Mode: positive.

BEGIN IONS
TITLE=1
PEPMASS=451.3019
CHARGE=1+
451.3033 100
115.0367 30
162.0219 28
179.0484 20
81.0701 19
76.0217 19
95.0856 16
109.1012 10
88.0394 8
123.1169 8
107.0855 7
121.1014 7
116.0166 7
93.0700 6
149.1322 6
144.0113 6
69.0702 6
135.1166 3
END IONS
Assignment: Fragments with one fitting formula: 149.1322 C11H17+, 135.1166 C10H15+, 123.1169 C9H15+, 121.1014 C9H13+, 109.1012 C8H13+, 107.0855 C8H11+, 95.0856 C7H11+, 93.0700 C7H9+, 88.0394 C3H6NO2+, 81.0701 C6H9+, 69.0702 C5H9+. RT = 372 s

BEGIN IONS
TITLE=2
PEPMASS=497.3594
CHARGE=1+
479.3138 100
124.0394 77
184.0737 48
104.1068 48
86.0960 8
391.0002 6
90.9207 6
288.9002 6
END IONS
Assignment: Fragments with one fitting formula: 124.0394 C6H6NO2+, 104.1068 C5H14NO+, 86.0960 C5H12N+. RT = 372 s

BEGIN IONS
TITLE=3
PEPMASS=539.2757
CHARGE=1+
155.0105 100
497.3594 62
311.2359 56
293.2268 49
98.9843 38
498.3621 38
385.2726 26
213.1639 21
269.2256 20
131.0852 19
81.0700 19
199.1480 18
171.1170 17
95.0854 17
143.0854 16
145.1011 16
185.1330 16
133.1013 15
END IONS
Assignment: A weak lead: LPG 22:6, C28H45O9P, [M+H-H2O]+. (p = 0.58). RT = 373 s.
Peak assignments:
  81.0700 = C6H9+
  95.0854 = C7H11+
  98.9843 = H4O4P+
  131.0852 = C10H11+
  133.1013 = C10H13+
  143.0854 = C11H11+
  145.1011 = C11H13+
  155.0105 = C3H8O5P+
  171.1170 = C13H15+
  185.1330 = C14H17+
  199.1480 = C15H19+
  213.1639 = C16H21+
  269.2256 = C20H29+
  293.2268 = C22H29+
  311.2359 = C22H31O+

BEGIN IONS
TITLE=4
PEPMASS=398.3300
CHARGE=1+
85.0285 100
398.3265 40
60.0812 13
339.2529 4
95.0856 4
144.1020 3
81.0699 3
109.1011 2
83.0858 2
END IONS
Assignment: Fragments with one fitting formula: 85.0285 C4H5O2+, 60.0812 C3H10N+. RT = 374 s

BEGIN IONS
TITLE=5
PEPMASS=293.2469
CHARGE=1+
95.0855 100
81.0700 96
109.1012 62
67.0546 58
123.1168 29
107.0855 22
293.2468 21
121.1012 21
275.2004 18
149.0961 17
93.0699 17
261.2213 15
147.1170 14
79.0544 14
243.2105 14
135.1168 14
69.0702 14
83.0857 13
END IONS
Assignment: A weak lead: FA 18:3 methyl ester, C19H32O2, [M+H]+. (p = 0.84). RT = 375 s.
Peak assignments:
  67.0546 = C5H7+
  69.0702 = C5H9+
  79.0544 = C6H7+
  81.0700 = C6H9+
  83.0857 = C6H11+
  93.0699 = C7H9+
  95.0855 = C7H11+ (loss of C12H22O2)
  107.0855 = C8H11+ (loss of C11H22O2)
  109.1012 = C8H13+ (loss of C11H20O2)
  121.1012 = C9H13+ (loss of C10H20O2)
  123.1168 = C9H15+ (loss of C10H18O2)
  135.1168 = C10H15+ (loss of C9H18O2)
  147.1170 = C11H15+ (loss of C8H18O2)
  149.0961 = C10H13O+ (loss of C9H20O)
  243.2105 = C18H27+ (loss of CH6O2)
  261.2213 = C18H29O+ (loss of CH4O)
  293.2468 = C19H33O2+ (precursor)

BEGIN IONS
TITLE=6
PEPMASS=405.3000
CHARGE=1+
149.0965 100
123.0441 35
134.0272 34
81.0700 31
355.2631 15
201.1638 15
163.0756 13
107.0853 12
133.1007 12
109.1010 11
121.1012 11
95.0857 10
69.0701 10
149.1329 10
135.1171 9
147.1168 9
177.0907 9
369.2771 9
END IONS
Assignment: Tentative composition C25H41O4+. (p = 0.69). RT = 377 s.
Peak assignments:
  69.0701 = C5H9+
  81.0700 = C6H9+
  95.0857 = C7H11+
  107.0853 = C8H11+
  109.1010 = C8H13+
  121.1012 = C9H13+
  123.0441 = C7H7O2+
  133.1007 = C10H13+
  135.1171 = C10H15+
  147.1168 = C11H15+
  149.0965 = C10H13O+
  149.1329 = C11H17+
  163.0756 = C10H11O2+
  177.0907 = C11H13O2+
  201.1638 = C15H21+
  355.2631 = C24H35O2+ (loss of CH6O2)

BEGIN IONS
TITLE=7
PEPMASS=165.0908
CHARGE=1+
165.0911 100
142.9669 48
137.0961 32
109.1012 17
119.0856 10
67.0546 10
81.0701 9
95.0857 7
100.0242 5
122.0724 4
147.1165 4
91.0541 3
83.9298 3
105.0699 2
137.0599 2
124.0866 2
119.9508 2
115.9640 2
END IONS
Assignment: Composition C10H13O2+; not identified further. This scan alone may not settle the call. (p = 0.98). RT = 379 s.
Peak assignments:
  67.0546 = C5H7+ (loss of C5H6O2)
  81.0701 = C6H9+ (loss of C4H4O2)
  91.0541 = C7H7+ (loss of C3H6O2)
  95.0857 = C7H11+ (loss of C3H2O2)
  105.0699 = C8H9+ (loss of C2H4O2)
  109.1012 = C8H13+ (loss of C2O2)
  119.0856 = C9H11+ (loss of CH2O2)
  137.0599 = C8H9O2+ (loss of C2H4)
  137.0961 = C9H13O+ (loss of CO)
  165.0911 = C10H13O2+ (precursor)

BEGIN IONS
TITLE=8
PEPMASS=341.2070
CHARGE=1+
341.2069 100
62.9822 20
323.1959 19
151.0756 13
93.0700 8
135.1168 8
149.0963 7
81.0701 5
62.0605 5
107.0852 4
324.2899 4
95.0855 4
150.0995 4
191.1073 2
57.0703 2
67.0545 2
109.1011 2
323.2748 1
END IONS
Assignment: Tentative composition C20H30NaO3+. The call may need more than this one scan. (p = 0.59). RT = 379 s.
Peak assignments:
  57.0703 = C4H9+
  67.0545 = C5H7+
  81.0701 = C6H9+
  93.0700 = C7H9+
  95.0855 = C7H11+
  107.0852 = C8H11+
  109.1011 = C8H13+
  135.1168 = C10H15+
  149.0963 = C10H13O+ (loss of C10H17NaO2)
  151.0756 = C9H11O2+ (loss of C11H19NaO)
  191.1073 = C12H15O2+ (loss of C8H15NaO)
  341.2069 = C20H30NaO3+ (precursor)

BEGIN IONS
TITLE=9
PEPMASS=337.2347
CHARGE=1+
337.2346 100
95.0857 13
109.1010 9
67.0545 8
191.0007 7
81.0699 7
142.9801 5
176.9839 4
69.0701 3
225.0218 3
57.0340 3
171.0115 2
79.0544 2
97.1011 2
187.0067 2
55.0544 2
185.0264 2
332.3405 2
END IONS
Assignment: Tentative composition C18H34NaO4+. Another ion of the same compound would help confirm this. (p = 0.55). RT = 379 s.
Peak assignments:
  55.0544 = C4H7+
  57.0340 = C3H5O+
  67.0545 = C5H7+
  69.0701 = C5H9+
  79.0544 = C6H7+
  81.0699 = C6H9+
  95.0857 = C7H11+
  97.1011 = C7H13+
  109.1010 = C8H13+
  337.2346 = C18H34NaO4+ (precursor)

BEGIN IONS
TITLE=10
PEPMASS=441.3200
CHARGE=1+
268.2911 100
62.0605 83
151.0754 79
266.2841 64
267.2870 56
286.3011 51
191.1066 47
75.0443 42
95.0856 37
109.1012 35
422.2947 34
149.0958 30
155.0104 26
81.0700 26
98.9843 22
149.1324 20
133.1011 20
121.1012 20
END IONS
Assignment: Fragments with one fitting formula: 151.0754 C9H11O2+, 149.1324 C11H17+, 149.0958 C10H13O+, 133.1011 C10H13+, 121.1012 C9H13+, 109.1012 C8H13+, 95.0856 C7H11+, 81.0700 C6H9+, 75.0443 C3H7O2+, 62.0605 C2H8NO+. RT = 381 s

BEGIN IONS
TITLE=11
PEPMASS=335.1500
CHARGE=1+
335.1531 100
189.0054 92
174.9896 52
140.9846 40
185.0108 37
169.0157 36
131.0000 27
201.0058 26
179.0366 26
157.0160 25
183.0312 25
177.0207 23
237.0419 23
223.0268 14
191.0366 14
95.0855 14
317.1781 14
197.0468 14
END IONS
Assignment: Reads as nickel adduct ion (NiC16H27N3O+). (p = 0.84). RT = 381 s

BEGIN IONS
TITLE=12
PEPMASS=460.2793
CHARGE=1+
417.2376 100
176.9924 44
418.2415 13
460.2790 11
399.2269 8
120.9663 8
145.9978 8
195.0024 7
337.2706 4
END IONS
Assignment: A weak lead: LPE O-16:1, C21H44NO6P, [M+Na]+. (p = 0.54). RT = 382 s.
Peak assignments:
  145.9978 = C2H6NNaO3P+
  176.9924 = C3H7NaO5P+
  195.0024 = C3H9NaO6P+
  337.2706 = C19H38NaO3+ (loss of C2H6NO3P)
  399.2269 = C19H37NaO5P+ (loss of C2H7NO)
  417.2376 = C19H39NaO6P+ (loss of C2H5N)
  460.2790 = C21H44NNaO6P+ (precursor)

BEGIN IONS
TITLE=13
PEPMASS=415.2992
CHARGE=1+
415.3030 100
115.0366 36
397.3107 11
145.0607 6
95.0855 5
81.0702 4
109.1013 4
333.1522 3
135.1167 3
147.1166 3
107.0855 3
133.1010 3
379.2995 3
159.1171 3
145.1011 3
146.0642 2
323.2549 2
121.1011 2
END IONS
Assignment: Fragments with one fitting formula: 159.1171 C12H15+, 147.1166 C11H15+, 145.1011 C11H13+, 145.0607 C5H9N2O3+, 135.1167 C10H15+, 133.1010 C10H13+, 121.1011 C9H13+, 109.1013 C8H13+, 107.0855 C8H11+, 95.0855 C7H11+, 81.0702 C6H9+. RT = 382 s

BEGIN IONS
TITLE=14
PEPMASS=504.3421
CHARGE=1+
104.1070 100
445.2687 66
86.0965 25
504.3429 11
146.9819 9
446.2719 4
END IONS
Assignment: A weak lead: LPC O-16:0, C24H52NO6P, [M+Na]+. (p = 0.64). RT = 382 s.
Peak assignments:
  86.0965 = C5H12N+
  104.1070 = C5H14NO+
  146.9819 = C2H5NaO4P+
  445.2687 = C21H43NaO6P+ (loss of C3H9N)
  504.3429 = C24H52NNaO6P+ (precursor)

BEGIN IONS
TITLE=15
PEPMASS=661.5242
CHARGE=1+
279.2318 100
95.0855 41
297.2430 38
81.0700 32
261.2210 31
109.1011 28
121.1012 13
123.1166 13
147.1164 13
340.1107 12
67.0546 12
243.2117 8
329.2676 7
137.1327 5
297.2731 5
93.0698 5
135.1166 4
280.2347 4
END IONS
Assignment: Fragments with one fitting formula: 147.1164 C11H15+, 137.1327 C10H17+, 123.1166 C9H15+, 121.1012 C9H13+, 109.1011 C8H13+, 95.0855 C7H11+, 81.0700 C6H9+, 67.0546 C5H7+. Tentative formulas, best first: C36H74N2O6P+ 0.10. RT = 382 s

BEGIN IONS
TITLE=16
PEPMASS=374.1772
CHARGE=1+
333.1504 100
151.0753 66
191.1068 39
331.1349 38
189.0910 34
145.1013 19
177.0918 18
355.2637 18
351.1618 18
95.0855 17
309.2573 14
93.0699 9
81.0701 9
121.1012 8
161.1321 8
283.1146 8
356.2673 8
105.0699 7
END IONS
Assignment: Fragments with one fitting formula: 161.1321 C12H17+, 145.1013 C11H13+, 121.1012 C9H13+, 105.0699 C8H9+, 95.0855 C7H11+, 93.0699 C7H9+, 81.0701 C6H9+. RT = 383 s

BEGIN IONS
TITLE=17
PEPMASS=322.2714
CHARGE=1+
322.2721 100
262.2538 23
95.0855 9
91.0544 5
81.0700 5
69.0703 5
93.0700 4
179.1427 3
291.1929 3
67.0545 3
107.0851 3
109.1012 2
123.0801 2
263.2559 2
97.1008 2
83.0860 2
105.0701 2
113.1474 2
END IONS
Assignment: Tentative composition C20H36NO2+. (p = 0.78). RT = 383 s.
Peak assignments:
  67.0545 = C5H7+
  69.0703 = C5H9+
  81.0700 = C6H9+
  83.0860 = C6H11+
  91.0544 = C7H7+
  93.0700 = C7H9+
  95.0855 = C7H11+
  97.1008 = C7H13+
  105.0701 = C8H9+
  107.0851 = C8H11+
  109.1012 = C8H13+
  123.0801 = C8H11O+ (loss of C12H25NO)
  179.1427 = C12H19O+ (loss of C8H17NO)
  262.2538 = C18H32N+ (loss of C2H4O2)
  322.2721 = C20H36NO2+ (precursor)

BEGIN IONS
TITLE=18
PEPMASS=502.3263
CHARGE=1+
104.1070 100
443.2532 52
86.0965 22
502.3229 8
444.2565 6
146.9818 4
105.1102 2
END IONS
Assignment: C24H50NNaO6P+; most likely C24H50NO6P as [M+Na]+. No structure assigned. (p = 1.00). RT = 385 s.
Peak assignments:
  86.0965 = C5H12N+
  104.1070 = C5H14NO+
  146.9818 = C2H5NaO4P+
  443.2532 = C21H41NaO6P+ (loss of C3H9N)
  502.3229 = C24H50NNaO6P+ (precursor)

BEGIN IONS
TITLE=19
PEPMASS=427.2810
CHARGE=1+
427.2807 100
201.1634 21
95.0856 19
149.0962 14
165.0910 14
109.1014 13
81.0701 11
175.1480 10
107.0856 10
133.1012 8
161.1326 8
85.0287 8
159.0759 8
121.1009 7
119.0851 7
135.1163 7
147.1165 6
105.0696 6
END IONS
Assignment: Tentative composition C25H40NaO4+. (p = 0.59). RT = 386 s.
Peak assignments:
  81.0701 = C6H9+
  85.0287 = C4H5O2+
  95.0856 = C7H11+
  105.0696 = C8H9+
  107.0856 = C8H11+
  109.1014 = C8H13+
  119.0851 = C9H11+
  121.1009 = C9H13+
  133.1012 = C10H13+
  135.1163 = C10H15+
  147.1165 = C11H15+
  149.0962 = C10H13O+
  161.1326 = C12H17+
  165.0910 = C10H13O2+
  175.1480 = C13H19+
  201.1634 = C15H21+
  427.2807 = C25H40NaO4+ (precursor)

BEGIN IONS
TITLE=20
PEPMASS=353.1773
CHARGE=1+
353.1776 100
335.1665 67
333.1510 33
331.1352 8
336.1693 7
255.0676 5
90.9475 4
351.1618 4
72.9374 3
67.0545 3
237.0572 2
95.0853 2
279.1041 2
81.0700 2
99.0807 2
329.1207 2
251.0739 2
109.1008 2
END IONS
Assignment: Tentative composition C19H29O4S+. This scan alone may not settle the call. (p = 0.77). RT = 387 s.
Peak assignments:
  255.0676 = C12H15O4S+ (loss of C7H14)
  335.1665 = C19H27O3S+ (loss of H2O)
  353.1776 = C19H29O4S+ (precursor)

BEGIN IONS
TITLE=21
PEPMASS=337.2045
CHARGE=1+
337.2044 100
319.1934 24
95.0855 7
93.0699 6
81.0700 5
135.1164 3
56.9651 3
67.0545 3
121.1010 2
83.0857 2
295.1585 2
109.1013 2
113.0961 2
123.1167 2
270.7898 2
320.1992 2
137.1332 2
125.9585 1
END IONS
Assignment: Precursor loses H2O to 319.1934. Fragments with one fitting formula: 135.1164 C10H15+, 123.1167 C9H15+, 121.1010 C9H13+, 113.0961 C7H13O+, 109.1013 C8H13+, 95.0855 C7H11+, 93.0699 C7H9+, 83.0857 C6H11+, 81.0700 C6H9+, 67.0545 C5H7+. RT = 388 s

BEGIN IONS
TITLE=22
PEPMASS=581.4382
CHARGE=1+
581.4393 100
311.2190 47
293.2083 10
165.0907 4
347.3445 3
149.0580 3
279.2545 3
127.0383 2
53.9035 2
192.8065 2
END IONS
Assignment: C32H62NaO7+; most likely C32H62O7 as [M+Na]+. No structure assigned. (p = 0.90). RT = 389 s.
Peak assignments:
  127.0383 = C6H7O3+
  149.0580 = C7H10NaO2+
  165.0907 = C10H13O2+
  293.2083 = C16H30NaO3+
  311.2190 = C16H32NaO4+
  581.4393 = C32H62NaO7+ (precursor)

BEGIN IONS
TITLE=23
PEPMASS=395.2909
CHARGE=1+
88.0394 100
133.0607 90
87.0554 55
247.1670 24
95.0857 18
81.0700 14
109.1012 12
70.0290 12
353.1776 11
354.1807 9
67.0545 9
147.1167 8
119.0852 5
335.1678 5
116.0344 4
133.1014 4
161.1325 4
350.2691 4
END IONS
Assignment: A weak lead: FA 18:2 amide of asparagine, C22H38N2O4, [M+H]+. (p = 0.68). RT = 389 s.
Peak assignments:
  67.0545 = C5H7+
  70.0290 = C3H4NO+
  81.0700 = C6H9+
  87.0554 = C3H7N2O+
  88.0394 = C3H6NO2+
  95.0857 = C7H11+
  109.1012 = C8H13+
  116.0344 = C4H6NO3+
  119.0852 = C9H11+
  133.0607 = C4H9N2O3+
  133.1014 = C10H13+
  147.1167 = C11H15+

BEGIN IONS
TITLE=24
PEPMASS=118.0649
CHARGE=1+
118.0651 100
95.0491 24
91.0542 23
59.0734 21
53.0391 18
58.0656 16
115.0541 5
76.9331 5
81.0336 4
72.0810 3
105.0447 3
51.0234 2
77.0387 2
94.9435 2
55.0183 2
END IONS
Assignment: Composition C8H8N+; not identified further. RT = 389 s

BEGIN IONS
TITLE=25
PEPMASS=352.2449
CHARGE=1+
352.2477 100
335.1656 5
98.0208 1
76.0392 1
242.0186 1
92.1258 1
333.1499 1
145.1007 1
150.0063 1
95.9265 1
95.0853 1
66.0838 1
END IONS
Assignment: Composition C18H35NNaO4+; not identified further. Another ion of the same compound would help confirm this. RT = 390 s

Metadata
Organism: Homo sapiens
MS platform: Q Exactive
Preparation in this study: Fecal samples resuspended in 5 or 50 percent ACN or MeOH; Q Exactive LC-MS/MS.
Sample: extract: 50% methanol; material: feces
Study: Fecal characterization test dataset
